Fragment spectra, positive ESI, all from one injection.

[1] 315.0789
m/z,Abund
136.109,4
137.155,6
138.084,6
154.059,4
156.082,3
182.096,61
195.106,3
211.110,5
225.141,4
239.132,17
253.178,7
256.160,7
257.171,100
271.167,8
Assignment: Tentative composition C10H16N2NaO8+. This scan alone may not settle the call. Much of the strong signal is not assigned to this ion. Retention time: 3.4 min.

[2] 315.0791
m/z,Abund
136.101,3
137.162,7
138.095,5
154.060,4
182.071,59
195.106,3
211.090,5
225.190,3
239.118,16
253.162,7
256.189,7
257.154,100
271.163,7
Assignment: Tentative composition C10H16N2NaO8+. This scan alone may not settle the call. Much of the strong signal is not assigned to this ion. Retention time: 3.4 min.

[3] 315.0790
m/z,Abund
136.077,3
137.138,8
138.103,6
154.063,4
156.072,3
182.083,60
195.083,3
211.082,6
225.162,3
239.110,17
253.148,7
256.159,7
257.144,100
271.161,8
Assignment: Tentative composition C10H16N2NaO8+. This scan alone may not settle the call. Much of the strong signal is not assigned to this ion. Retention time: 3.4 min.

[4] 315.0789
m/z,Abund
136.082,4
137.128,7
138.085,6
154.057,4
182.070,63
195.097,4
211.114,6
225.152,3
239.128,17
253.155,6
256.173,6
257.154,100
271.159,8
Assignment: Tentative composition C10H16N2NaO8+. This scan alone may not settle the call. Much of the strong signal is not assigned to this ion. Retention time: 3.5 min.

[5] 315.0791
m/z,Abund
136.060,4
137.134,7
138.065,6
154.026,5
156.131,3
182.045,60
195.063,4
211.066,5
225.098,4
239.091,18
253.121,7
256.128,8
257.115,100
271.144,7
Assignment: Tentative composition C10H16N2NaO8+. This scan alone may not settle the call. Much of the strong signal is not assigned to this ion. Retention time: 3.5 min.

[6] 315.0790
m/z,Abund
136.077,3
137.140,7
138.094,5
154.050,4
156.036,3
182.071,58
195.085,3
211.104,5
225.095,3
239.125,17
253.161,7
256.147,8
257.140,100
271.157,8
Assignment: Tentative composition C10H16N2NaO8+. This scan alone may not settle the call. Much of the strong signal is not assigned to this ion. Retention time: 3.5 min.

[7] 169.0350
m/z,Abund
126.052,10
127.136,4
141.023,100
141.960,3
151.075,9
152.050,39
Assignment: Ion formula C5H5N4O3+; adduct and structure open. This scan alone may not settle the call. Much of the strong signal is not assigned to this ion. Retention time: 3.5 min.

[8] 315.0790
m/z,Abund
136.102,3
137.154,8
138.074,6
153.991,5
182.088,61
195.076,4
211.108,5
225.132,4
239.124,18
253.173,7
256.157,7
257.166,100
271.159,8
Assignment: Tentative composition C10H16N2NaO8+. This scan alone may not settle the call. Much of the strong signal is not assigned to this ion. Retention time: 3.5 min.

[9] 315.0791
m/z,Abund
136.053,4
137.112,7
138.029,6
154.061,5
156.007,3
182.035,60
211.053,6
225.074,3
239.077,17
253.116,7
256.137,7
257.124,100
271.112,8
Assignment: Tentative composition C10H16N2NaO8+. This scan alone may not settle the call. Much of the strong signal is not assigned to this ion. Retention time: 3.5 min.

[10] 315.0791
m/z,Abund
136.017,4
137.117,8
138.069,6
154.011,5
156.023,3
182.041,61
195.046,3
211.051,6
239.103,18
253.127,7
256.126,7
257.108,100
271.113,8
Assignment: Tentative composition C10H16N2NaO8+. This scan alone may not settle the call. Much of the strong signal is not assigned to this ion. Retention time: 3.5 min.

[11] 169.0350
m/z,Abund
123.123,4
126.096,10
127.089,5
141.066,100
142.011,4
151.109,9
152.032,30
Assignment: Tentative composition C5H5N4O3+. This scan alone may not settle the call. Much of the strong signal is not assigned to this ion. Retention time: 3.5 min.

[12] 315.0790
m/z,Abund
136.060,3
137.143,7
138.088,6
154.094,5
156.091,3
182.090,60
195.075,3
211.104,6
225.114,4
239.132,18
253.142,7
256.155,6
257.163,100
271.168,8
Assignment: Ion formula C10H16N2NaO8+; adduct and structure open. This scan alone may not settle the call. Much of the strong signal is not assigned to this ion. Retention time: 3.6 min.

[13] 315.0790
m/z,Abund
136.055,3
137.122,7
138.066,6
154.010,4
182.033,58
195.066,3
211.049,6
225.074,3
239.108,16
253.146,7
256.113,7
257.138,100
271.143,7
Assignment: Tentative composition C10H16N2NaO8+. This scan alone may not settle the call. Much of the strong signal is not assigned to this ion. Retention time: 3.6 min.

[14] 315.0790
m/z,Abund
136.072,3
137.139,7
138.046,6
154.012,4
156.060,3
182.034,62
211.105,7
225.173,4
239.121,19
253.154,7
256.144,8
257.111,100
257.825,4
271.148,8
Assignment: Ion formula C10H16N2NaO8+; adduct and structure open. This scan alone may not settle the call. Much of the strong signal is not assigned to this ion. Retention time: 3.6 min.

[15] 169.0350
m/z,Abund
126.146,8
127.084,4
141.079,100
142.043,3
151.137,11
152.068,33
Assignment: Tentative composition C5H5N4O3+. This scan alone may not settle the call. Much of the strong signal is not assigned to this ion. Retention time: 3.6 min.

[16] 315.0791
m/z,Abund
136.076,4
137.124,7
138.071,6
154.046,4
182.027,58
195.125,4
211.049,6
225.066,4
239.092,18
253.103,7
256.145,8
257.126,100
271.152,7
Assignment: Tentative composition C10H16N2NaO8+. This scan alone may not settle the call. Much of the strong signal is not assigned to this ion. Retention time: 3.6 min.

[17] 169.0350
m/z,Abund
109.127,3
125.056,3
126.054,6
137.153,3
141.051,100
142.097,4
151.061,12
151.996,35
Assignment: Tentative composition C5H5N4O3+. This scan alone may not settle the call. Much of the strong signal is not assigned to this ion. Retention time: 3.6 min.

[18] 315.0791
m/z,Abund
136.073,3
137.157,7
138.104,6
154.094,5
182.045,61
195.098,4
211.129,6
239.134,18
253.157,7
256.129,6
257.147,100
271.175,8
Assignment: Ion formula C10H16N2NaO8+; adduct and structure open. This scan alone may not settle the call. Much of the strong signal is not assigned to this ion. Retention time: 3.6 min.

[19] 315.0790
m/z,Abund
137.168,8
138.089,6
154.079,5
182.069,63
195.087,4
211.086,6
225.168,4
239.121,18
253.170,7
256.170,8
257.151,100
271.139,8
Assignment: Tentative composition C10H16N2NaO8+. This scan alone may not settle the call. Much of the strong signal is not assigned to this ion. Retention time: 3.6 min.

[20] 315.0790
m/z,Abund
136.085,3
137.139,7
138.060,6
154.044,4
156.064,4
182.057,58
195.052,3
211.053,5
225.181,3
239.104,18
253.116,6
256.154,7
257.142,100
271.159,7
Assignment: Ion formula C10H16N2NaO8+; adduct and structure open. This scan alone may not settle the call. Much of the strong signal is not assigned to this ion. Retention time: 3.7 min.

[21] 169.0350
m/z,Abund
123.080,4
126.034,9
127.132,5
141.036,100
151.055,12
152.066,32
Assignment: Tentatively Uric acid, O=c1[nH]c(=O)c2[nH]c(O)nc2[nH]1 (C5H4N4O3, [M+H]+). Retention time: 3.7 min.

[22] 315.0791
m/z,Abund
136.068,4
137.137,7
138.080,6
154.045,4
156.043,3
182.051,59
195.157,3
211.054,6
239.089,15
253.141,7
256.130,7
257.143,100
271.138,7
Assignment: Tentative composition C10H16N2NaO8+. This scan alone may not settle the call. Much of the strong signal is not assigned to this ion. Retention time: 3.7 min.

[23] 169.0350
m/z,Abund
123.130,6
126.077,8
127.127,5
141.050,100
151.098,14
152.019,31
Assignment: Tentative composition C5H5N4O3+. This scan alone may not settle the call. Much of the strong signal is not assigned to this ion. Retention time: 3.7 min.

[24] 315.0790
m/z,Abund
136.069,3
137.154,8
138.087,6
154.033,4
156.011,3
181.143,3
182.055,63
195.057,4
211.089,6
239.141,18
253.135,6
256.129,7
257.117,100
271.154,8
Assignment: Tentative composition C10H16N2NaO8+. This scan alone may not settle the call. Much of the strong signal is not assigned to this ion. Retention time: 3.7 min.

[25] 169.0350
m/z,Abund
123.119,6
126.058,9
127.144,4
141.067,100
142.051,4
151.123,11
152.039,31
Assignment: Ion formula C5H5N4O3+; adduct and structure open. This scan alone may not settle the call. Much of the strong signal is not assigned to this ion. Retention time: 3.7 min.

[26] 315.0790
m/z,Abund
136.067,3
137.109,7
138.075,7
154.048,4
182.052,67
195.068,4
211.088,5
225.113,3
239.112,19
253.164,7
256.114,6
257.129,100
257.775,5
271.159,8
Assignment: Tentative composition C10H16N2NaO8+. This scan alone may not settle the call. Much of the strong signal is not assigned to this ion. Retention time: 3.7 min.

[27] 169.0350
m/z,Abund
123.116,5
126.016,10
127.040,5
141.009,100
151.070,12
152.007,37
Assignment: Tentative composition C5H5N4O3+. This scan alone may not settle the call. Much of the strong signal is not assigned to this ion. Retention time: 3.7 min.

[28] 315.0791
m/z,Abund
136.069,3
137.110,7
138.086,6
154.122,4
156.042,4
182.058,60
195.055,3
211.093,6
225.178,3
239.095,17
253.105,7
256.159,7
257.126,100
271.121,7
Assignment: Tentative composition C10H16N2NaO8+. This scan alone may not settle the call. Much of the strong signal is not assigned to this ion. Retention time: 3.7 min.

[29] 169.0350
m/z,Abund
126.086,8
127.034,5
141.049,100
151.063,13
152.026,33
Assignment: Ion formula C5H5N4O3+; adduct and structure open. This scan alone may not settle the call. Much of the strong signal is not assigned to this ion. Retention time: 3.7 min.

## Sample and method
Organism or sample type: Homo sapiens
Mass spectrometer: LTQ Orbitrap Velos (Thermo Scientific)
Sample metadata: material: maternal plasma
Study: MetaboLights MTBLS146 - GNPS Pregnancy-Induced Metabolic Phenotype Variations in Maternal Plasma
Tags: Homo sapiens
